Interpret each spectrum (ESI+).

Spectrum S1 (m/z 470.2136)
big peaks (>30%)	126.0536, 186.0769 [C8H12NO4+], 204.0861 [C8H14NO5+], 267.1356, 138.0541 [C7H8NO2+], 144.0644 [C6H10NO3+]
mid-size peaks (5-30%)	86.0963 [C5H12N+], 166.0879, 60.0439 [C2H6NO+], 74.0608 [C3H8NO+], 70.0642 [C4H8N+], 268.1365, 169.1288, 168.0665, 96.0443 [C5H6NO+], 98.0601 [C5H8NO+], 84.0443 [C4H6NO+], 249.1268 [C18H17O+], 72.0820, 150.0492, 145.0675, 229.1207, 75.0557 [C2H7N2O+], 221.1274 [C12H17N2O2+], 205.0893, 215.1037 [C9H15N2O4+], 56.0493 [C3H6N+], 99.0608, 129.1045
small peaks (<5%)	322.6523, 167.0919, 414.2398, 187.0789, 169.0729, 407.1891, 96.0680
What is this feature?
Likely formula C21H31N3O9 ([M+H]+, ion C21H32N3O9+). Eluted at 447 s.
Chance of each structure for C21H31N3O9 [M+H]+: CC(=O)NC1C(OC(C)C(N)C(=O)NC(Cc2ccccc2)C(=O)O)OC(CO)C(O)C1O (in silico), p=0.22; other, p=0.78

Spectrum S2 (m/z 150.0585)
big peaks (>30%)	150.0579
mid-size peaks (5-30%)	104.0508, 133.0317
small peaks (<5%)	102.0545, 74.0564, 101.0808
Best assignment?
Composition C5H12NO2S+; not identified further. Eluted at 452 s.

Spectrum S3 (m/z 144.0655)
big peaks (>30%)	98.0597 [C5H8NO+ loss of CH2O2], 144.0653 [precursor]
mid-size peaks (5-30%)	61.0101, 56.0499 [C3H6N+ loss of C3H4O3], 99.0622, 57.0321, 91.0518
small peaks (<5%)	84.0439 [C4H6NO+ loss of C2H4O2], 71.0516, 104.0515, 63.0071 [CH3O3+ loss of C5H7N], 57.0511, 100.0561
What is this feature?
Likely formula C6H9NO3 ([M+H]+, ion C6H10NO3+). Class: Carboxylic acids and derivatives. Eluted at 453 s.
Chance of each structure for C6H9NO3 [M+H]+: CC1=NC(C(=O)O)CCO1 (in silico), p=0.16; O=C1CCCC(C(=O)O)N1, p=0.08; 5-methoxy-3,4-dihydro-2H-pyrrole-2-carboxylic acid, COC1=NC(C(=O)O)CC1, p=0.05; other, p=0.71

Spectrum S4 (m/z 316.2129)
big peaks (>30%)	216.1240 [C10H18NO4+], 316.2141 [precursor]
mid-size peaks (5-30%)	176.0915 [C7H14NO4+], 159.0647 [C7H11O4+], 70.0657 [C4H8N+], 229.1528, 217.1218 [C14H17O2+ loss of C2H13NO3], 86.0968 [C5H12N+], 157.0976
small peaks (<5%)	85.0629, 57.0691, 123.1166, 84.0769, 185.0860, 60.0426, 81.0672, 178.0935
Which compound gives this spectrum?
[M+H]+ of C16H29NO5; best candidate, uncertain: COC(=O)CCC(=O)OCCN1C(C)(C)CC(O)CC1(C)C. Eluted at 459 s.
Chance of each structure for C16H29NO5 [M+H]+: COC(=O)CCC(=O)OCCN1C(C)(C)CC(O)CC1(C)C, p=0.62; C=C(CC(=O)OC)OOCCN1C(C)(C)CC(O)CC1(C)C, p=0.06; COC(=O)CCC(=O)OCCN1C(C)(C)CCC(O)C1(C)C, p=0.03; other, p=0.29

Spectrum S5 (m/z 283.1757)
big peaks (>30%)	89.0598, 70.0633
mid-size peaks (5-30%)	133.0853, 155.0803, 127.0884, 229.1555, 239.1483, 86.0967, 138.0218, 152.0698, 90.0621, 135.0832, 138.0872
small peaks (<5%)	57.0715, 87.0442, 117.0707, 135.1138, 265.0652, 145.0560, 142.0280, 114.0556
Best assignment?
Small ions: 89.0598 C4H9O2+, 86.0967 C5H12N+. Often a marker: 89.0598 (polyethylene glycol unit); isomers are possible. Eluted at 464 s.

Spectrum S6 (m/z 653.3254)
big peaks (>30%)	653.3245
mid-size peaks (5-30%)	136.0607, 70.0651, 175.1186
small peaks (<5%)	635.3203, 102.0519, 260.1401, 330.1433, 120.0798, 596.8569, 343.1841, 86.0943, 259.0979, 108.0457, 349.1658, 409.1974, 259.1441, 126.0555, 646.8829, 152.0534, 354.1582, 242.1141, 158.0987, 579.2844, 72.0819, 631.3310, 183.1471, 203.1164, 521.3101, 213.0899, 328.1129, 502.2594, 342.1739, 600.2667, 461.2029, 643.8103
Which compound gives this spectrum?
Small ions: 126.0555 C6H8NO2+, 70.0651 C4H8N+. Often a marker: 70.0651 (proline immonium); isomers are possible. Eluted at 479 s.

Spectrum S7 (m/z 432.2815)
big peaks (>30%)	89.0595 [C4H9O2+ from *CCOCCO], 133.0864 [C6H13O3+ from *CCOCCOCCO]
mid-size peaks (5-30%)	177.1127 [C8H17O4+ from *CCOCCOCCOCCO], 70.0647, 86.0960, 415.2516 [C18H39O10+ loss of NH3]
small peaks (<5%)	132.1048, 90.0599, 87.0993, 364.8674, 87.0435, 131.0705, 72.0807, 136.0569, 178.1163, 208.1289, 161.1154, 102.0515
Which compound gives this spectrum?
[M+NH4]+ of C18H38O10, probably Nonaethylene glycol, OCCOCCOCCOCCOCCOCCOCCOCCOCCO. Class: Organooxygen compounds. Eluted at 522 s.
Chance of each structure for C18H38O10 [M+NH4]+: Nonaethylene glycol, OCCOCCOCCOCCOCCOCCOCCOCCOCCO, p=0.84; other, p=0.16

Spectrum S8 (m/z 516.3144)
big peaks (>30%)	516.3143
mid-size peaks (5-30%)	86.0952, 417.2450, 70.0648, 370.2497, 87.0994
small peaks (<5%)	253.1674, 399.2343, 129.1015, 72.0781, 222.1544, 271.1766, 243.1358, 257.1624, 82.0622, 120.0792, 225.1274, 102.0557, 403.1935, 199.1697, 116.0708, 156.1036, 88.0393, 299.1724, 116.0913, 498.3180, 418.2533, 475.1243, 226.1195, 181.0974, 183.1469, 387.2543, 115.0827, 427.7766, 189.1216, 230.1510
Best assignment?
Small ions: 116.0708 C5H10NO2+, 102.0557 C4H8NO2+, 88.0393 C3H6NO2+, 70.0648 C4H8N+. Often a marker: 70.0648 (proline immonium); isomers are possible. Eluted at 534 s.

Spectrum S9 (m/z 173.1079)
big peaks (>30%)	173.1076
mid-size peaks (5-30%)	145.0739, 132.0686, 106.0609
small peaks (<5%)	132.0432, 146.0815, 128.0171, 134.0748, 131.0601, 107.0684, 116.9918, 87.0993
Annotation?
Tentative composition C11H13N2+. Eluted at 543 s.

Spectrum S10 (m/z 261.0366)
big peaks (>30%)	102.0369 [C4H8NS+], 233.0415 [C8H13N2O2S2+ loss of CO], 132.0120 [C4H6NO2S+], 189.9988 [C6H8NO2S2+ loss of C3H5NO]
mid-size peaks (5-30%)	261.0377 [precursor], 215.0485 [C8H11N2O3S+ loss of CH2S], 187.0312, 187.0567, 234.0448, 143.9936 [C5H6NS2+], 133.0170, 168.0648 [C8H10NO3+ loss of CH3NS2], 189.0531, 127.0332 [C5H7N2S+], 235.0329, 103.0330 [C3H7N2S+], 112.0232, 83.0582, 216.0071, 86.0033, 140.1160
small peaks (<5%)	145.9857, 161.0191 [C5H9N2S2+], 158.0215, 86.9858, 85.0076, 199.0568, 191.9955, 99.0780, 200.0593, 117.0293, 172.0460, 202.0494, 105.0003
Identity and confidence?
Tentative composition C9H13N2O3S2+. Class: Carboxylic acids and derivatives. Eluted at 546 s.

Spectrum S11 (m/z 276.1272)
big peaks (>30%)	276.1249 [precursor], 154.1235 [C9H16NO+], 212.1105 [C11H18NOS+ loss of CH2O2 + H2O], 132.0097, 93.0699 [C7H9+], 230.1248, 135.0790, 172.1309, 88.0391 [C3H6NO2+], 97.0094, 109.1004 [C8H13+], 169.0680 [C9H13OS+], 86.9896 [C3H3OS+]
mid-size peaks (5-30%)	86.0064 [C3H4NS+], 213.1125, 258.1145 [C12H20NO3S+ loss of H2O], 259.1190, 177.0689, 86.0958 [C5H12N+], 91.0535 [C7H7+], 105.0010 [C3H5O2S+], 224.1273 [C12H18NO3+ loss of H4OS], 111.1167 [C8H15+], 107.0850 [C8H11+], 120.0803 [C8H10N+], 111.0834, 95.0858 [C7H11+], 225.0774, 213.0947 [C11H17O2S+ loss of CH5NO2], 195.0853, 76.0203, 173.1373, 140.0176, 137.0934, 99.0262 [C5H7S+], 133.1028
Annotation?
[M+H]+ of C12H21NO4S; best candidate, uncertain: 2-(7-carboxyheptyl)-1,3-thiazolidine-4-carboxylic acid, O=C(O)CCCCCCCC1NC(C(=O)O)CS1. Class: Carboxylic acids and derivatives. Eluted at 557 s.
Chance of each structure for C12H21NO4S [M+H]+: 2-(7-carboxyheptyl)-1,3-thiazolidine-4-carboxylic acid, O=C(O)CCCCCCCC1NC(C(=O)O)CS1, p=0.63; other, p=0.37

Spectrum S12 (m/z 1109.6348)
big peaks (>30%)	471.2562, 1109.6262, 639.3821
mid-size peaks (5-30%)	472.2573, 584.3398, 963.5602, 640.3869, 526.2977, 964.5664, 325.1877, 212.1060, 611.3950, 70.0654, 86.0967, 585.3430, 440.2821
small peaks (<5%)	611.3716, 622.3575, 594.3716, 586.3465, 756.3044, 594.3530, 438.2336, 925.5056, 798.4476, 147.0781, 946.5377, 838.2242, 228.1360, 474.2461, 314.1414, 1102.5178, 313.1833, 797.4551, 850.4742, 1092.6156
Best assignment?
Small ions: 86.0967 C5H12N+, 70.0654 C4H8N+. Eluted at 571 s.

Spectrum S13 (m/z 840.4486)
big peaks (>30%)	840.4456 [precursor], 596.2703, 110.0717 [C5H8N3+], 709.3459 [C35H47N7O9+•], 710.3495, 511.2860, 467.2232, 70.0631
mid-size peaks (5-30%)	74.0598 [C3H8NO+], 267.1127 [C16H15N2O2+], 597.2672 [C28H41N2O12+], 120.0796, 72.0820, 312.1480 [C21H18N3+], 749.0883, 468.2357, 549.2667, 677.2054, 213.0871, 247.0982, 717.8206, 380.1809, 580.3055, 735.1978, 652.3664, 716.8056, 560.2449, 155.0805 [C7H11N2O2+], 721.8580, 330.1622, 822.6793, 814.9420, 727.9124, 805.8198, 204.0835, 747.1177
What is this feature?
Tentative composition C37H62N9O13+. Eluted at 582 s.

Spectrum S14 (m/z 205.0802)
big peaks (>30%)	164.0405 [C8H8N2S+•]
mid-size peaks (5-30%)	205.0783 [precursor], 165.0441, 163.0284, 166.0340, 120.0801 [C8H10N+ loss of C3H3NS]
small peaks (<5%)	159.0047
What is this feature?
Likely formula C11H12N2S ([M+H]+, ion C11H13N2S+). Eluted at 585 s.
Chance of each structure for C11H12N2S [M+H]+: 1-methyl-2-prop-2-enylsulfanylbenzimidazole, C=CCSc1nc2ccccc2n1C, p=0.21; other, p=0.79

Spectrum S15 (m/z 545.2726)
big peaks (>30%)	110.0716 [C5H8N3+], 303.1454
mid-size peaks (5-30%)	86.0964 [C5H12N+], 545.2717 [precursor], 352.1935, 285.1328, 380.1929 [C17H26N5O5+], 304.1487, 129.1019 [C6H13N2O+], 111.0732, 156.0778, 70.0644 [C4H8N+]
small peaks (<5%)	381.1925, 87.0571, 353.1934, 257.1437, 302.1674, 446.7649, 457.1459, 136.0567, 527.2561, 72.0806, 338.8518, 344.1828, 101.0703, 259.1449, 317.1822, 84.0420, 120.0795
Which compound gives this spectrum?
Likely formula C26H36N6O7 ([M+H]+, ion C26H37N6O7+). Class: Polypeptides. Eluted at 591 s.

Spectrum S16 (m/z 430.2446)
big peaks (>30%)	216.1240 [C10H18NO4+]
mid-size peaks (5-30%)	123.1169 [C9H15+], 217.1280, 430.2422 [precursor], 159.0666, 81.0703 [C6H9+], 115.0381 [C5H7O3+ from *C(=O)CCC(=O)OC], 176.0911 [C7H14NO4+], 99.0435 [C5H7O2+]
small peaks (<5%)	84.0801 [C5H10N+ tetrahydropyridinium (piperidine type)], 67.0519, 242.1459, 95.0853, 57.0692, 101.0214, 155.0789, 218.1311, 59.0112
What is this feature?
[M+H]+ of C21H35NO8, probably COC(=O)CCC(=O)OCCN1C(C)(C)CC(OC(=O)CCC(=O)OC)CC1(C)C. Class: Carboxylic acids and derivatives. Eluted at 598 s.
Chance of each structure for C21H35NO8 [M+H]+: COC(=O)CCC(=O)OCCN1C(C)(C)CC(OC(=O)CCC(=O)OC)CC1(C)C, p=0.77; other, p=0.23

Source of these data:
MS platform: 6545 Q-TOF LC/MS
Preparation in this study: 5 million A549 cells extracted with cold methanol/water, lyophilized, redissolved in acetonitrile/water; Agilent 1290 UHPLC with Poroshell 120 SB-C18 column, Agilent 6545 Q-TOF.
Run type: pooled QC
Study: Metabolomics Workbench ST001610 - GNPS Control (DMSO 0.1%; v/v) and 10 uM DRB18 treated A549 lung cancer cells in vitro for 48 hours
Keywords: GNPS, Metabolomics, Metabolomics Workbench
